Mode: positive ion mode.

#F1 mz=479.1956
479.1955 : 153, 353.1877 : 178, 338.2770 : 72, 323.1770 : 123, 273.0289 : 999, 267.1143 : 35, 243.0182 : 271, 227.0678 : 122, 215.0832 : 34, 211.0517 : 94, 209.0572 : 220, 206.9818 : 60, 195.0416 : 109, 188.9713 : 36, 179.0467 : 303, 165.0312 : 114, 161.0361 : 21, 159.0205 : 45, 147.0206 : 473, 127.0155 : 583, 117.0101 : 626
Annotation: Likely formula C21H36O8P2 ([M+H]+, ion C21H37O8P2+). RT = 14.5 min.
Ranked candidates for C21H36O8P2 [M+H]+: COP(=O)(OC)OCC1(CO)COP(Oc2ccc(C(C)(C)C)cc2C(C)(C)C)OC1 (in silico) (0.13); none of these (0.87)
Peak formulas, by exact mass: 479.1955 C21H37O8P2+ (precursor); 353.1877 C19H30O4P+; 323.1770 C18H28O3P+; 273.0289 C7H15O7P2+; 243.0182 C6H13O6P2+; 211.0517 C10H12O3P+; 209.0572 C7H14O5P+; 206.9818 C2H9O7P2+; 195.0416 C6H12O5P+; 179.0467 C6H12O4P+; 165.0312 C5H10O4P+; 159.0205 C6H8O3P+; 147.0206 C5H8O3P+; 127.0155 C2H8O4P+

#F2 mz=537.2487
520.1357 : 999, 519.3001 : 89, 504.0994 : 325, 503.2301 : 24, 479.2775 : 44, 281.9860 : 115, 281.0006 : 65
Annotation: Likely siloxane background ion. This scan alone may not settle the call. RT = 14.6 min

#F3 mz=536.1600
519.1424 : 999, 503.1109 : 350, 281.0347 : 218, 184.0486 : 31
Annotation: Likely siloxane background ion. This scan alone may not settle the call. RT = 14.8 min

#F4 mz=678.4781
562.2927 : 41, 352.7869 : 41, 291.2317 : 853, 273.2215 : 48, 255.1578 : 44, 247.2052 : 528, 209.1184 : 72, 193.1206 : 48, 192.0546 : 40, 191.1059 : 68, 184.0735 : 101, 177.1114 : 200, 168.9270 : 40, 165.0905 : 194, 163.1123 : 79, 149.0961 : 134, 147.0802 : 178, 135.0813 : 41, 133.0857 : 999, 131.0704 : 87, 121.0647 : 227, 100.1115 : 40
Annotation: Tentatively CCCCCCCCCc1ccc(OCCOCCOCCOCCOCCOCCOCCOCCOCCOCCO)cc1 or a related isomer (C35H64O11, [M+NH4]+). Likely class: Phenol ethers. RT = 14.9 min.
Ranked candidates for C35H64O11 [M+NH4]+: CCCCCCCCCc1ccc(OCCOCCOCCOCCOCCOCCOCCOCCOCCOCCO)cc1 (0.17); CC(C)CC(C)CC(C)c1ccc(OCCOCCOCCOCCOCCOCCOCCOCCOCCOCCO)cc1 (0.06); CCC(C)CCC(CC)c1ccc(OCCOCCOCCOCCOCCOCCOCCOCCOCCOCCO)cc1 (0.06); CCCCCCC(C)(C)c1ccc(OCCOCCOCCOCCOCCOCCOCCOCCOCCOCCO)cc1 (0.04); CC(C)CCCCCCc1ccc(OCCOCCOCCOCCOCCOCCOCCOCCOCCOCCO)cc1 (0.03); none of these (0.64)
Peak formulas, by exact mass: 291.2317 C19H31O2+; 273.2215 C19H29O+; 255.1578 C14H23O4+; 247.2052 C17H27O+; 191.1059 C12H15O2+; 184.0735 C9H12O4+•; 177.1114 C8H17O4+; 165.0905 C10H13O2+; 163.1123 C11H15O+; 149.0961 C10H13O+; 147.0802 C10H11O+; 135.0813 C9H11O+; 133.0857 C6H13O3+; 131.0704 C6H11O3+; 121.0647 C8H9O+

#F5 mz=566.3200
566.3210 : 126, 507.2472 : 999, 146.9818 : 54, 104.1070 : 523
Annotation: Probably LPC 20:4, C28H50NO7P, as [M+Na]+. RT = 14.9 min.
Peak formulas, by exact mass: 566.3210 C28H50NNaO7P+ (precursor); 507.2472 C25H41NaO7P+; 146.9818 C2H5NaO4P+; 104.1070 C5H14NO+

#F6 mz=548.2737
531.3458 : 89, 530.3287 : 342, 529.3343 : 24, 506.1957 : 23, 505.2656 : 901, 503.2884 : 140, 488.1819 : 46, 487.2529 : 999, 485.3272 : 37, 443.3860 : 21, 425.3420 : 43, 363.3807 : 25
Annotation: Ion formula probably C27H44NNaO7P+. This scan alone may not settle the call. RT = 15.0 min

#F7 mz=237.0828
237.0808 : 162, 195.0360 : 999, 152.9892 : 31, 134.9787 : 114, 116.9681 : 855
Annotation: Reads as calcium adduct ion (CaC8H21O3S+). RT = 15.4 min

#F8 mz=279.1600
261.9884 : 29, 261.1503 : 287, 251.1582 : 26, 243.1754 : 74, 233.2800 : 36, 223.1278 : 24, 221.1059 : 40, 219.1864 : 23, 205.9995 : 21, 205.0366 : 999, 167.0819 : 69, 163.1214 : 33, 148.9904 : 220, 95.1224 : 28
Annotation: Ion formula probably C16H23O4+. This scan alone may not settle the call. Much of the strong signal is not assigned to this ion. RT = 15.7 min

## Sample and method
Sample origin: Mus musculus
Instrument: LTQ Orbitrap Velos
Preparation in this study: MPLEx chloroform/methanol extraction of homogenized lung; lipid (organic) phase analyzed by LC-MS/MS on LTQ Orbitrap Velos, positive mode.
Material: lung
Treatment: mock infection (PBS)
Time: 1 days
Method: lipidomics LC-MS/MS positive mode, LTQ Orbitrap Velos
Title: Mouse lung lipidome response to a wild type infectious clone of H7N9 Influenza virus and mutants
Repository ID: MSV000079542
